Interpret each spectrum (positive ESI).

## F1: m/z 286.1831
++++ [above 70% of base peak]: 286.182 [C18H24NO2+ (precursor)]
+++ [30-70%]: 186.055 [C11H8NO2+ (C7H16 lost)]
++ [10-30%]: 175.060 187.061 176.067 202.086 [C12H12NO2+ (C6H12 lost)] 189.072
+ [below 10%]: 188.070 [C11H10NO2+ (C7H14 lost)] 184.083 174.054 [C10H8NO2+ (C8H16 lost)] 146.062 [C9H8NO+ (C9H16O lost)] 284.287 200.094 240.244 214.091 284.202 158.074 130.076 201.080 185.131 [C14H17+ (C4H7NO2 lost)] 198.099 199.087 116.053
Tentative composition C18H24NO2+. This scan alone may not settle the call. Estimated probability 0.74. Eluted at 6.7 min.
Possible structures for C18H23NO2 [M+H]+ (probability): 1-hydroxy-2-(non-1-en-1-yl)quinolin-4-one, CCCCCCCC=Cc1cc(=O)c2ccccc2n1O (0.20) | CCCCCCCC=Cc1[nH]c2ccccc2c(=O)c1O (in silico) (0.07) | something else (0.73)

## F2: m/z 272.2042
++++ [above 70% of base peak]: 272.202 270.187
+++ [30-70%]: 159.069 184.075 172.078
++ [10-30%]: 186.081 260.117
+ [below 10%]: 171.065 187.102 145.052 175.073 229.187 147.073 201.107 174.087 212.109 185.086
Likely calcium adduct ion: CaC14H32O2+. Estimated probability 0.51. Eluted at 6.6 min.

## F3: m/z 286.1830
++++ [above 70% of base peak]: 286.179 [C18H24NO2+ (precursor)] 175.063
+++ [30-70%]: 186.057 [C11H8NO2+ (C7H16 lost)]
++ [10-30%]: 159.069 284.303 160.068 172.075 [C11H10NO+ (C7H14O lost)] 189.072 176.070 [C10H10NO2+ (C8H14 lost)] 198.086 202.090
+ [below 10%]: 146.056 145.048 201.098 174.062 207.016 184.072 173.079 203.091 242.140 118.067 [C8H8N+ (C10H16O2 lost)] 204.137 [C13H18NO+ (C5H6O lost)] 215.127 147.069 284.207 183.064 214.072 187.003
Tentative composition C18H24NO2+. Class: Quinolines and derivatives. Estimated probability 0.59. Eluted at 6.6 min.

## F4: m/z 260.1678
++++ [above 70% of base peak]: 175.063
++ [10-30%]: 189.081 84.959
+ [below 10%]: 162.056 [C9H8NO2+ (C7H14 lost)] 186.051 188.074 200.096 176.070 [C10H10NO2+ (C6H12 lost)] 174.045 258.157 160.076 [C10H10NO+ (C6H12O lost)]
C16H22NO2+; most likely C16H21NO2 as [M+H]+. No structure assigned. Estimated probability 0.74. Eluted at 6.2 min.
Possible structures for C16H21NO2 [M+H]+ (probability): 2-heptyl-3-hydroxy-4(1H)-Quinolone, CCCCCCCc1nc2ccccc2c(O)c1O (0.37) | something else (0.63)

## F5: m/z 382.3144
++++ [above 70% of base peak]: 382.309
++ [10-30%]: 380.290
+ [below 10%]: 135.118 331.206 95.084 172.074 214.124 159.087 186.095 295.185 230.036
Tentative composition C26H40NO+. This scan alone may not settle the call. Eluted at 6.3 min.

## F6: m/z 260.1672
++++ [above 70% of base peak]: 260.166 [C16H22NO2+ (precursor)]
+++ [30-70%]: 175.063
++ [10-30%]: 216.102 [C13H14NO2+ (C3H8 lost)]
+ [below 10%]: 147.062 121.106 168.946 158.067 172.087 159.070 189.072 258.148 130.069 162.058 188.066 145.052
[M+H]+ of C16H21NO2; best candidate, uncertain: 2-heptyl-3-hydroxy-4(1H)-Quinolone, CCCCCCCc1nc2ccccc2c(O)c1O. Estimated probability 0.52. Eluted at 6.1 min.
Possible structures for C16H21NO2 [M+H]+ (probability): 2-heptyl-3-hydroxy-4(1H)-Quinolone, CCCCCCCc1nc2ccccc2c(O)c1O (0.52) | something else (0.48)

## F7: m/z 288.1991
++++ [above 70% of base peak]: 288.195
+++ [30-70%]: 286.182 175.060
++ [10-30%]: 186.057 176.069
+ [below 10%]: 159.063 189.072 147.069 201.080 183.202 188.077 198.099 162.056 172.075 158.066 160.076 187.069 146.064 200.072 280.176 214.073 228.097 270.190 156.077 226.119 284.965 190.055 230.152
Likely magnesium adduct ion: MgC14H29N2ONa+. Estimated probability 0.58. Eluted at 6.0 min.

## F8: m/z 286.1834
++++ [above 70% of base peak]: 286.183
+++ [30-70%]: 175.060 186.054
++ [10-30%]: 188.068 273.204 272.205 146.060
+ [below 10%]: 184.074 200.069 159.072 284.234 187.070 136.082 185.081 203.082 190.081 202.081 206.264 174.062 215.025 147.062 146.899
Tentative composition C18H24NO2+. This scan alone may not settle the call. Eluted at 6.4 min.

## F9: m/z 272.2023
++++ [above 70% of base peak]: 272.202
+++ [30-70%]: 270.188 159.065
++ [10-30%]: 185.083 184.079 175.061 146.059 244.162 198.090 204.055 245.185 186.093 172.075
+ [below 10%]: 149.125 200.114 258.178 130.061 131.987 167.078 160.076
C18H26NO+; most likely C18H25NO as [M+H]+. No structure assigned. Much of the strong signal is not assigned to this ion. Eluted at 6.1 min.

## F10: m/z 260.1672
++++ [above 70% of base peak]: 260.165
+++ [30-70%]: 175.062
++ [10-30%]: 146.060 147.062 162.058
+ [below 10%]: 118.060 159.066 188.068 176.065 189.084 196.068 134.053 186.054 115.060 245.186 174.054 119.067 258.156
[M+H]+ of C16H21NO2; best candidate, uncertain: 2-heptyl-3-hydroxy-4(1H)-Quinolone, CCCCCCCc1nc2ccccc2c(O)c1O. Eluted at 6.5 min.

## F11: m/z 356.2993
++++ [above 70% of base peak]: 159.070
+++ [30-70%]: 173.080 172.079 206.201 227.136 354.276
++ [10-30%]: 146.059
Tentative composition C24H38NO+. Eluted at 6.2 min.

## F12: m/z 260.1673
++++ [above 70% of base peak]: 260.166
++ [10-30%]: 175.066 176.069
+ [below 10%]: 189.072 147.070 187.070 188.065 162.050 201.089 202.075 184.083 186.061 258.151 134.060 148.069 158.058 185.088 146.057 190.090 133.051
Tentative composition C16H22NO2+. Eluted at 6.6 min.

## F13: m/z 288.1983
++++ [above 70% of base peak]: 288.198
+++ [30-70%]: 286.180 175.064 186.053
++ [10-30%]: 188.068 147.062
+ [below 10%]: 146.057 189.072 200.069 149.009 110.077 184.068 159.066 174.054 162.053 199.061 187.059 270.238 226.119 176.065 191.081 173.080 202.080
Likely calcium adduct ion: CaC17H30N+. Estimated probability 0.56. Eluted at 6.1 min.

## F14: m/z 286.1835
++++ [above 70% of base peak]: 175.063 186.054 [C11H8NO2+ (C7H16 lost)]
+++ [30-70%]: 188.071 [C11H10NO2+ (C7H14 lost)]
++ [10-30%]: 174.053 [C10H8NO2+ (C8H16 lost)] 284.298 147.064 158.060 [C10H8NO+ (C8H16O lost)] 159.063 284.198 176.062 184.072
+ [below 10%]: 97.064 [C6H9O+ (C12H15NO lost)] 189.075 162.061 240.101 185.079 198.112 104.049 [C7H6N+ (C11H18O2 lost)] 160.076 [C10H10NO+ (C8H14O lost)] 161.053 187.061 200.077 202.093 172.099 182.099
C18H24NO2+; most likely C18H23NO2 as [M+H]+. No structure assigned. Estimated probability 0.71. Eluted at 6.6 min.
Possible structures for C18H23NO2 [M+H]+ (probability): 1-hydroxy-2-(non-1-en-1-yl)quinolin-4-one, CCCCCCCC=Cc1cc(=O)c2ccccc2n1O (0.12) | something else (0.88)

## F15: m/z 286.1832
++++ [above 70% of base peak]: 286.182 [C18H24NO2+ (precursor)]
+++ [30-70%]: 186.055 [C11H8NO2+ (C7H16 lost)] 188.076
++ [10-30%]: 175.064 200.069 [C12H10NO2+ (C6H14 lost)] 146.065 201.080
+ [below 10%]: 170.058 131.081 103.057 216.092 227.136 283.687 189.084 192.064 133.051 144.048 260.159 196.077 244.158
C18H24NO2+; most likely C18H23NO2 as [M+H]+. No structure assigned. This scan alone may not settle the call. Estimated probability 0.70. Eluted at 6.2 min.
Possible structures for C18H23NO2 [M+H]+ (probability): 1-hydroxy-2-(non-1-en-1-yl)quinolin-4-one, CCCCCCCC=Cc1cc(=O)c2ccccc2n1O (0.28) | something else (0.72)

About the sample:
Organism or sample type: Pseudomonas aeruginosa
Acquired on: microTOF LC
Preparation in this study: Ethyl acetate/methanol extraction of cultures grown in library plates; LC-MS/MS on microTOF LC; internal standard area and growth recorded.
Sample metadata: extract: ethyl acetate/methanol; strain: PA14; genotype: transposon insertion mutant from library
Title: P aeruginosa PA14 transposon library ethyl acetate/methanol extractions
